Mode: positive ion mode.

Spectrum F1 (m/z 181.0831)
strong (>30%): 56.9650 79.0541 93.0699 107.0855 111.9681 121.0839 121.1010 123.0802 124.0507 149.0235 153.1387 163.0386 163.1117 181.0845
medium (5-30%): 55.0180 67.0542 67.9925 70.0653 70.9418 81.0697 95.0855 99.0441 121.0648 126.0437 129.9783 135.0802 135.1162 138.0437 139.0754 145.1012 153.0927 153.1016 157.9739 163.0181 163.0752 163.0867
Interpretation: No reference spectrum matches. No formula scored well. Fragments with one fitting formula: 95.0855 C7H11+, 81.0697 C6H9+, 67.0542 C5H7+, 55.0180 C3H3O+. Observed at 158 s.

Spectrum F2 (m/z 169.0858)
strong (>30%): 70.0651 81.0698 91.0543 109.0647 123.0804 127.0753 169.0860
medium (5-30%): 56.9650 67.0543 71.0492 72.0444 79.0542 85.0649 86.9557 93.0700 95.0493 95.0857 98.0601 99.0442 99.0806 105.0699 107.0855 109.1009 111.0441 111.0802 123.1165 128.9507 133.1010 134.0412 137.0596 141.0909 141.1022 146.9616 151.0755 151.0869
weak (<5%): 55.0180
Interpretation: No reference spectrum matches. No formula scored well. Losses from the precursor: CH4O to 137.0596, C2H2O to 127.0753, CH2O2 to 123.0804, C2H4O2 to 109.0647. Fragments with one fitting formula: 109.1009 C8H13+, 107.0855 C8H11+, 105.0699 C8H9+, 95.0857 C7H11+, 93.0700 C7H9+, 91.0543 C7H7+, 81.0698 C6H9+, 79.0542 C6H7+, 67.0543 C5H7+. Often a marker: 91.0543 (benzyl or tropylium); isomers are possible. Observed at 149 s.

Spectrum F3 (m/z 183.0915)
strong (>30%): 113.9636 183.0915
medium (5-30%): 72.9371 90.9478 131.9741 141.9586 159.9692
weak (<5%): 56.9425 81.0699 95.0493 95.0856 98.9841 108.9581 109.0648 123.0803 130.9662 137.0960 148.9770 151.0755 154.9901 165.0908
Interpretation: Reads as inorganic or metal-containing ion. A better scan would help confirm this. Observed at 147 s.

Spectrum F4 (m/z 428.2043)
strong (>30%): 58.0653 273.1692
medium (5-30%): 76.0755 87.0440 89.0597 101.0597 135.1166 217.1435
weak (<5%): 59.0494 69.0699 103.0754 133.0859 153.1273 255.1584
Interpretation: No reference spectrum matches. Candidate ion formulas, none certain: C17H35NO9P+ (score 0.50, explains 100%); C24H30NO6+ (score 0.33, explains 100%); C19H30N3O8+ (score 0.12, explains 100%). The first would be C17H34NO9P as [M+H]+. If C17H35NO9P+: fragments: 273.1692 C14H25O5+, 217.1435 C11H21O4+, 153.1273 C10H17O+, 135.1166 C10H15+, 101.0597 C5H9O2+, 89.0597 C4H9O2+, 87.0440 C4H7O2+, 76.0755 C3H10NO+, 59.0494 C3H7O+, 58.0653 C3H8N+. Observed at 170 s.

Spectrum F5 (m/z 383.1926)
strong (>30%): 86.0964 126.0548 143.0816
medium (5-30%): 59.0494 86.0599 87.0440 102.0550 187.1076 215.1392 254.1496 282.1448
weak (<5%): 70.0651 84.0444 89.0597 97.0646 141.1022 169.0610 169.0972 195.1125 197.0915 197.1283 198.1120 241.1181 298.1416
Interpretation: C17H27N4O6+; most likely C17H26N4O6 as [M+H]+. No structure assigned. Observed at 165 s.
Peaks:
59.0494 C3H7O+
84.0444 C4H6NO+
86.0599 C4H8NO+
86.0964 C5H12N+
87.0440 C4H7O2+
89.0597 C4H9O2+
102.0550 C4H8NO2+
126.0548 C6H8NO2+
141.1022 C7H13N2O+
143.0816 C6H11N2O2+
169.0972 C8H13N2O2+
187.1076 C8H15N2O3+
197.1283 C10H17N2O2+
198.1120 C10H16NO3+
215.1392 C10H19N2O3+
254.1496 C12H20N3O3+
282.1448 C13H20N3O4+

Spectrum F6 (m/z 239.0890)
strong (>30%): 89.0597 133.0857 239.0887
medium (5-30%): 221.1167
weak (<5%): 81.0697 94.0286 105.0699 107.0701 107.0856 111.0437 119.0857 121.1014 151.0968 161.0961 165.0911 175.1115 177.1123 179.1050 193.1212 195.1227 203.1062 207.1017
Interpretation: C10H16NaO5+; most likely C10H16O5 as [M+Na]+. No structure assigned. A better scan would help confirm this. Observed at 168 s.
Peaks:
89.0597 C4H9O2+
133.0857 C6H13O3+
239.0887 C10H16NaO5+ precursor

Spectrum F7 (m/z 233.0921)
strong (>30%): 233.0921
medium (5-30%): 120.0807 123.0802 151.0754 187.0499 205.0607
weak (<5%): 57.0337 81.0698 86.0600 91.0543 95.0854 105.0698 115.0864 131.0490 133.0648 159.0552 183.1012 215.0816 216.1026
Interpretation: [M+H]+ of C12H12N2O3, probably nalidixic acid, CCn1cc(C(=O)O)c(=O)c2ccc(C)nc21. Observed at 173 s.
Possible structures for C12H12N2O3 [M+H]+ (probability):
nalidixic acid, CCn1cc(C(=O)O)c(=O)c2ccc(C)nc21 (0.84)
1-ethyl-7-methyl-4-oxo-1,8-naphthyridine-2-carboxylic acid, CCn1c(C(=O)O)cc(=O)c2ccc(C)nc21 (0.07)
something else (0.09)
Peaks:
105.0698 C8H9+
120.0807 C8H10N+
123.0802 C8H11O+
131.0490 C9H7O+
151.0754 C9H11O2+
159.0552 C9H7N2O+
187.0499 C10H7N2O2+
205.0607 C10H9N2O3+
215.0816 C12H11N2O2+
233.0921 C12H13N2O3+ precursor

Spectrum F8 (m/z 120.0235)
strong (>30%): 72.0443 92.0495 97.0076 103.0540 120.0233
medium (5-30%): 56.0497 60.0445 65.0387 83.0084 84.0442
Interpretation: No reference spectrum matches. No formula scored well. Fragments with one fitting formula: 60.0445 C2H6NO+. Observed at 144 s.

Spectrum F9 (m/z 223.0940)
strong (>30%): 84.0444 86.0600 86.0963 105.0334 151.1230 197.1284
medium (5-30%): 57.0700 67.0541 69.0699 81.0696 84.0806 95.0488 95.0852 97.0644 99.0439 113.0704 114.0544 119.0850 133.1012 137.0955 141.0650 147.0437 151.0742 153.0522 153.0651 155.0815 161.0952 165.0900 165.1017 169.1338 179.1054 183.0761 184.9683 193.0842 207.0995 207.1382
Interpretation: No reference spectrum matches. No formula scored well. Losses from the precursor: CH2O to 193.0842. Fragments with one fitting formula: 119.0850 C9H11+, 114.0544 C5H8NO2+, 113.0704 C5H9N2O+, 95.0852 C7H11+, 86.0963 C5H12N+, 86.0600 C4H8NO+, 84.0806 C5H10N+, 84.0444 C4H6NO+, 81.0696 C6H9+, 69.0699 C5H9+, 67.0541 C5H7+, 57.0700 C4H9+. Often a marker: 86.0963 (leucine or isoleucine immonium), 84.0806 (lysine or pipecolate immonium), 84.0444 (glutamate or glutamine fragment); isomers are possible. Observed at 157 s.

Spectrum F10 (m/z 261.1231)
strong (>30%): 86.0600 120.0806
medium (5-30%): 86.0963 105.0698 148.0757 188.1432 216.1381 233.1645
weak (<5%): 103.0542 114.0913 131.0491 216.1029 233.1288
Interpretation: Tentatively cyclo(-L-Phe-D-6-Hyp), O=C1C(Cc2ccccc2)N=C(O)C2(O)CCCN12 or a related isomer (C14H16N2O3, [M+H]+). Observed at 174 s.
Possible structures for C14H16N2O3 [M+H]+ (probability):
cyclo(-L-Phe-D-6-Hyp), O=C1C(Cc2ccccc2)N=C(O)C2(O)CCCN12 (0.49)
cyclo(Phe-4-Hyp), O=C1C(Cc2ccccc2)N=C(O)C2CC(O)CN12 (0.29)
3S-hydroxylcyclo(S-Pro-S-Phe), O=C1NC(Cc2ccccc2)C(=O)N2C(O)CCC12 (0.04)
something else (0.18)
Peaks:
86.0600 C4H8NO+
86.0963 C5H12N+
105.0698 C8H9+
120.0806 C8H10N+
148.0757 C9H10NO+

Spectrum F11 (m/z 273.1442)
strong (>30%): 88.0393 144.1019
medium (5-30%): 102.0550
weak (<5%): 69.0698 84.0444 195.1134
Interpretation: Tentative composition C12H21N2O5+. Class: Carboxylic acids and derivatives. Observed at 167 s.
Peaks:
84.0444 C4H6NO+
88.0393 C3H6NO2+
102.0550 C4H8NO2+
144.1019 C7H14NO2+
195.1134 C10H15N2O2+

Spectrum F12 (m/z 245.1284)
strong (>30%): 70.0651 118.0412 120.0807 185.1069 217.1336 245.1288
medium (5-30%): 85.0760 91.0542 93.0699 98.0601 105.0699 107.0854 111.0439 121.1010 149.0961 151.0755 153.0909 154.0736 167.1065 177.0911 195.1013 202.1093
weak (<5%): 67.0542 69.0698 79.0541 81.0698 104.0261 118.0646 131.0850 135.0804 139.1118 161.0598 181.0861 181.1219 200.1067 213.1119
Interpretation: C14H17N2O2+; most likely C14H16N2O2 as [M+H]+. No structure assigned. Observed at 171 s.
Possible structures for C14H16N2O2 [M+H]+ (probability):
cyclo(L-Phe-D-Pro), O=C1NC(Cc2ccccc2)C(=O)N2CCCC12 (0.19)
something else (0.81)
Peaks:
70.0651 C4H8N+
79.0541 C6H7+
85.0760 C4H9N2+
91.0542 C7H7+
93.0699 C7H9+
98.0601 C5H8NO+
105.0699 C8H9+
107.0854 C8H11+
111.0439 C6H7O2+
118.0412 C8H6O+•
118.0646 C8H8N+
120.0807 C8H10N+
121.1010 C9H13+
131.0850 C10H11+
149.0961 C10H13O+
151.0755 C9H11O2+
153.0909 C9H13O2+
154.0736 C7H10N2O2+•
167.1065 C10H15O2+
177.0911 C11H13O2+
185.1069 C12H13N2+
217.1336 C13H17N2O+
245.1288 C14H17N2O2+ precursor

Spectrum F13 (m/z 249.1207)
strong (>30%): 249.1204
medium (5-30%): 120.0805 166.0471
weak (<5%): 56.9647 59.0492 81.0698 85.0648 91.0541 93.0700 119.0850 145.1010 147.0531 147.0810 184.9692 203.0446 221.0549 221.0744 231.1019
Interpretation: C11H18N2NaO3+; most likely C11H18N2O3 as [M+Na]+. No structure assigned. Observed at 157 s.
Peaks:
59.0492 C3H7O+
81.0698 C6H9+
85.0648 C5H9O+
91.0541 C7H7+
93.0700 C7H9+
119.0850 C9H11+
120.0805 C8H10N+
147.0531 C6H8N2NaO+
147.0810 C10H11O+
166.0471 C6H9NNaO3+
249.1204 C11H18N2NaO3+ precursor

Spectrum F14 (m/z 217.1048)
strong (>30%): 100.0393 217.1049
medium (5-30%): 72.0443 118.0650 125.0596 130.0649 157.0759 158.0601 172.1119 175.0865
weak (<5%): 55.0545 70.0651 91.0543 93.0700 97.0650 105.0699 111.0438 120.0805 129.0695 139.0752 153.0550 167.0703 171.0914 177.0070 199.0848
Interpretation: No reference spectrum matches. No formula scored well. Fragments with one fitting formula: 129.0695 C10H9+, 118.0650 C8H8N+, 72.0443 C3H6NO+, 70.0651 C4H8N+. Observed at 156 s.

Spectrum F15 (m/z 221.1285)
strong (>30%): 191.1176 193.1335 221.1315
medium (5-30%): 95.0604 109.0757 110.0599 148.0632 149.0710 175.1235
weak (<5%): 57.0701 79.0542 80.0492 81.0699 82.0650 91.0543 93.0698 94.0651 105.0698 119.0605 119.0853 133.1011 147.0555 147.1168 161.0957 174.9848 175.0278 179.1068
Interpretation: C12H17N2O2+; most likely C12H16N2O2 as [M+H]+. No structure assigned. Observed at 173 s.
Peaks:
82.0650 C5H8N+
95.0604 C5H7N2+
109.0757 C6H9N2+
110.0599 C6H8NO+
119.0605 C7H7N2+
149.0710 C8H9N2O+
161.0957 C11H13O+
175.1235 C11H15N2+
191.1176 C11H15N2O+
193.1335 C11H17N2O+

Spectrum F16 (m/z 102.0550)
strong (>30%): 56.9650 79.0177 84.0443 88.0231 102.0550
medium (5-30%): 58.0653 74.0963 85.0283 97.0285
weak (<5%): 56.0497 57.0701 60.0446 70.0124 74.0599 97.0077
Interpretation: Tentative composition C4H8NO2+. Observed at 155 s.

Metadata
Source given for the study: community of bacterial strains
Acquired on: Q Exactive Plus
Medium: marine broth
Extract: ethyl acetate
Setting: sponge outer cup
Material: bacterial culture ethyl acetate extract
Method: Q Exactive Plus, C18, positive mode
Project: 18 Bacterial Strains Cliona Patera 03092020
MassIVE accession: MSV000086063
